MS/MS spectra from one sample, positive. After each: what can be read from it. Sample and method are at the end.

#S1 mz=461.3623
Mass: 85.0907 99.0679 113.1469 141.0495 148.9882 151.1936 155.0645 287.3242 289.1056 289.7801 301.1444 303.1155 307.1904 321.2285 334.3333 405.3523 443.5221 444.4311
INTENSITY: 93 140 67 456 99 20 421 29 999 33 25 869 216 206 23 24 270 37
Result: The ion is C29H49O4+. This scan alone may not settle the call. Some main peaks are unassigned, so the spectrum may be mixed. RT = 51.6 min

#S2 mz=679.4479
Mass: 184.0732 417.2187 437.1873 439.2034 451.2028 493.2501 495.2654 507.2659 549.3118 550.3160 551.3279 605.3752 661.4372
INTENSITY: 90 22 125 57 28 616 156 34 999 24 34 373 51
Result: Formula candidates: C44H59N2O4+, score 0.14. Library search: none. RT = 51.6 min

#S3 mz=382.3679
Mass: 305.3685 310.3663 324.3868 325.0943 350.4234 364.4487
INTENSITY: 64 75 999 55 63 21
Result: Tentative composition C24H48NO2+. Some main peaks are unassigned, so the spectrum may be mixed. RT = 52.0 min

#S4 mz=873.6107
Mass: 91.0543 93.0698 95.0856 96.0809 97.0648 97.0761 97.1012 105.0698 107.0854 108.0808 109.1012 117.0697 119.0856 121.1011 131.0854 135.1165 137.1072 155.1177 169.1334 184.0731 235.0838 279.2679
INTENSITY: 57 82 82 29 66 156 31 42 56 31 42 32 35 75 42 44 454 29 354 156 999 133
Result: Small ions: 137.1072 C8H13N2+, 121.1011 C9H13+, 107.0854 C8H11+, 97.0761 C5H9N2+, 95.0856 C7H11+, 93.0698 C7H9+, 91.0543 C7H7+. Formula: undetermined. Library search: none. RT = 52.0 min

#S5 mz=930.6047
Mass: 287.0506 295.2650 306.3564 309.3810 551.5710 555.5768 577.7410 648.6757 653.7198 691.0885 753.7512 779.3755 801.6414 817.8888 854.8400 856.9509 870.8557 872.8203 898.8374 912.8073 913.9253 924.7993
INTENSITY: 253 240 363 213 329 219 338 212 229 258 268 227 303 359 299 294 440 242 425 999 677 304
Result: Tentative composition C49H89NO13P+. Another ion of the same compound would help confirm this. Some main peaks are unassigned, so the spectrum may be mixed. RT = 52.3 min

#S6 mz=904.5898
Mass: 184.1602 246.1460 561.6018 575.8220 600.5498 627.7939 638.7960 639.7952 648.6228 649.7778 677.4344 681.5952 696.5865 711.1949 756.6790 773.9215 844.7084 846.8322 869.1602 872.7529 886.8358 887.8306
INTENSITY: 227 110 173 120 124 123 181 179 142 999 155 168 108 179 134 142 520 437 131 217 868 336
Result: Tentative composition C47H87NO13P+. Some main peaks are unassigned, so the spectrum may be mixed. RT = 52.5 min

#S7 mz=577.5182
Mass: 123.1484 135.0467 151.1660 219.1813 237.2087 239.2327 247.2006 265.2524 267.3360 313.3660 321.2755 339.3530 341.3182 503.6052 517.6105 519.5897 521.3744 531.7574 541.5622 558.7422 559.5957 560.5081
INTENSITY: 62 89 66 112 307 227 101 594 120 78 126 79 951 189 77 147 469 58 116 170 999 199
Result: Tentative composition C37H69O4+. RT = 52.6 min

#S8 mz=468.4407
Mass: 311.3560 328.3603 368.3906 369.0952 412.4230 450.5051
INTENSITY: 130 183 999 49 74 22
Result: Tentative composition C29H58NO3+. RT = 52.7 min.
Fragment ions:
  368.3906: C24H50NO+

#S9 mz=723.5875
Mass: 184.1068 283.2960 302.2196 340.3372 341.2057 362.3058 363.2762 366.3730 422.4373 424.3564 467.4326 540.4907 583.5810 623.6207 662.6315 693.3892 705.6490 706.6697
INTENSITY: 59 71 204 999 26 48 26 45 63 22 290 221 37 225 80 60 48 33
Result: Tentative composition C42H79N2O7+. This scan alone may not settle the call. Some main peaks are unassigned, so the spectrum may be mixed. RT = 52.7 min

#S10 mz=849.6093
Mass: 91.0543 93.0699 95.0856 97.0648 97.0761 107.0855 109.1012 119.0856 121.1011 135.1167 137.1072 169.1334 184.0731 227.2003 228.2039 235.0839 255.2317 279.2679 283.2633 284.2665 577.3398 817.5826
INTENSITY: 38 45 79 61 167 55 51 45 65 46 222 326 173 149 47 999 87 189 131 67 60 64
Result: Small ions: 137.1072 C8H13N2+, 121.1011 C9H13+, 109.1012 C8H13+, 107.0855 C8H11+, 97.0761 C5H9N2+, 95.0856 C7H11+. Formula: undetermined. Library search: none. RT = 52.8 min

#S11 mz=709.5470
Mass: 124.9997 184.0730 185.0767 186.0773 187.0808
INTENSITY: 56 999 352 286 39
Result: A weak lead: PC 29:0, C37H74NO8P, [M+NH4]+. This scan alone may not settle the call. RT = 52.9 min.
Fragment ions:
  186.0773: C8H12NO4+
  184.0730: C5H15NO4P+
  124.9997: C2H6O4P+

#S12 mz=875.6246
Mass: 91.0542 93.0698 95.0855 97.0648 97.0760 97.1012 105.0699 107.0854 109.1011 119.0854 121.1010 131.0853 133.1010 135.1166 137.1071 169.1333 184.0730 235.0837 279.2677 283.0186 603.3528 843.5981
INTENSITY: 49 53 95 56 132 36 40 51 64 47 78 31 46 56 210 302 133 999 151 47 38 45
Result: Small ions: 137.1071 C8H13N2+, 135.1166 C10H15+, 121.1010 C9H13+, 109.1011 C8H13+, 107.0854 C8H11+, 97.0760 C5H9N2+, 95.0855 C7H11+, 93.0698 C7H9+. Formula: undetermined. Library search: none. RT = 52.9 min

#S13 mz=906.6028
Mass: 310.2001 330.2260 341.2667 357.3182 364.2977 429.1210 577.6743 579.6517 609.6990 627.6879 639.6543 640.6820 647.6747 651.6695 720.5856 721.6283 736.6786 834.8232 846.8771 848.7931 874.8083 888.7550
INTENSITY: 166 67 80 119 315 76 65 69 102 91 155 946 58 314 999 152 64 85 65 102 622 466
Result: Tentative composition C47H89NO13P+. Another ion of the same compound would help confirm this. RT = 53.0 min

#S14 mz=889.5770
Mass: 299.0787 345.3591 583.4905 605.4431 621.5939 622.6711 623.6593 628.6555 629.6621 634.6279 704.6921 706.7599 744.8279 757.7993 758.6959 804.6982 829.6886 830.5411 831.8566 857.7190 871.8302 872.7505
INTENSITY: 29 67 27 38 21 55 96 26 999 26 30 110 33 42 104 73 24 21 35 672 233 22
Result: Tentative composition C47H86O13P+. This scan alone may not settle the call. Some main peaks are unassigned, so the spectrum may be mixed. RT = 53.0 min

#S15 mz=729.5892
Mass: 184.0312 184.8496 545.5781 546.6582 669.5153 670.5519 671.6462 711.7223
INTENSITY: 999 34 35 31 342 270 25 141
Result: Likely formula C41H81N2O6P ([M+H]+, ion C41H82N2O6P+). This scan alone may not settle the call. RT = 53.0 min.
Fragment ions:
  670.5519: C39H77NO5P+

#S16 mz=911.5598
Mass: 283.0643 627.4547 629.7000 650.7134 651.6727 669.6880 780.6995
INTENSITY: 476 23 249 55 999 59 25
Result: Tentative composition C47H85NaO13P+. This scan alone may not settle the call. Some main peaks are unassigned, so the spectrum may be mixed. RT = 53.0 min

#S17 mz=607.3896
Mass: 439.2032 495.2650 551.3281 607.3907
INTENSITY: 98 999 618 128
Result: Likely formula C38H55O4P ([M+H]+, ion C38H56O4P+). RT = 53.1 min.
Candidates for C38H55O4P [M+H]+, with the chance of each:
  17% CC(C)(C)c1ccc(OP(=O)(Oc2ccc(C(C)(C)C)cc2C(C)(C)C)Oc2ccc(C(C)(C)C)cc2C(C)(C)C)cc1 (in silico)
  3% (2-tert-butylphenyl) bis(2,4-ditert-butylphenyl) phosphate, CC(C)(C)c1ccc(OP(=O)(Oc2ccccc2C(C)(C)C)Oc2ccc(C(C)(C)C)cc2C(C)(C)C)c(C(C)(C)C)c1
  80% something else
Fragment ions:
  607.3907: precursor
  551.3281: C34H48O4P+
  495.2650: C30H40O4P+
  439.2032: C26H32O4P+

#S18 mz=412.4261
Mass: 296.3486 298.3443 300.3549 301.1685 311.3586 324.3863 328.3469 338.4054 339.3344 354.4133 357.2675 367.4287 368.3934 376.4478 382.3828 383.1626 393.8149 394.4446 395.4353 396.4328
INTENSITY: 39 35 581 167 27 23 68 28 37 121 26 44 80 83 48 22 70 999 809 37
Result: Tentative composition C25H54N3O+. This scan alone may not settle the call. Some main peaks are unassigned, so the spectrum may be mixed. RT = 53.2 min

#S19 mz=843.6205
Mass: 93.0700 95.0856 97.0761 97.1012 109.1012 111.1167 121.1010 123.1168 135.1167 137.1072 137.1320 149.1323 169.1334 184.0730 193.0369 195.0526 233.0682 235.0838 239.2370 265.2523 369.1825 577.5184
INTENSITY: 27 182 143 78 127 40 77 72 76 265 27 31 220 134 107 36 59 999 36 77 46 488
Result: Small ions: 137.1072 C8H13N2+, 135.1167 C10H15+, 123.1168 C9H15+, 121.1010 C9H13+, 109.1012 C8H13+, 97.1012 C7H13+, 97.0761 C5H9N2+, 95.0856 C7H11+. Formula: undetermined. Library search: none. RT = 53.4 min

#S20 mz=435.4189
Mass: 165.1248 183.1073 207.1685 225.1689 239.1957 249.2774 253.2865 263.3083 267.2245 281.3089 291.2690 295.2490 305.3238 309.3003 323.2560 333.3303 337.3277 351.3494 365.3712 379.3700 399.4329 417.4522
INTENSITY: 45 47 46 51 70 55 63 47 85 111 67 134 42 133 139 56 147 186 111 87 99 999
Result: The ion is C29H55O2+. This scan alone may not settle the call. Some main peaks are unassigned, so the spectrum may be mixed. RT = 53.6 min

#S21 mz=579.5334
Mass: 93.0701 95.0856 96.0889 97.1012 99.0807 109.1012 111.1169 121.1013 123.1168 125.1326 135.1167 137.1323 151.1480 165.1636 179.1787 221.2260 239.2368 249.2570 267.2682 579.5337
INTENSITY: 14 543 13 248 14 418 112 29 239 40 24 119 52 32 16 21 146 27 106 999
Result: Tentative composition C37H71O4+. RT = 53.7 min.
Fragment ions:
  579.5337: precursor
  267.2682: C18H35O+
  249.2570: C18H33+
  239.2368: C16H31O+
  165.1636: C12H21+
  151.1480: C11H19+
  137.1323: C10H17+
  135.1167: C10H15+
  125.1326: C9H17+
  123.1168: C9H15+
  121.1013: C9H13+
  111.1169: C8H15+
  109.1012: C8H13+
  97.1012: C7H13+
  95.0856: C7H11+

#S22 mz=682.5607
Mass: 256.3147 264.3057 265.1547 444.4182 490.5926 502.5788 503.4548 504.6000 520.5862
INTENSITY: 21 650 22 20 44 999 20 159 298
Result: Likely inorganic or metal-containing ion. RT = 53.7 min

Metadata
Species: Homo sapiens
Mass spectrometer: LTQ Orbitrap Velos
Treatment: mock infection (control)
Method: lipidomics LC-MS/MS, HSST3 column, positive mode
Time: 36 h
Material: primary lung fibroblasts
Data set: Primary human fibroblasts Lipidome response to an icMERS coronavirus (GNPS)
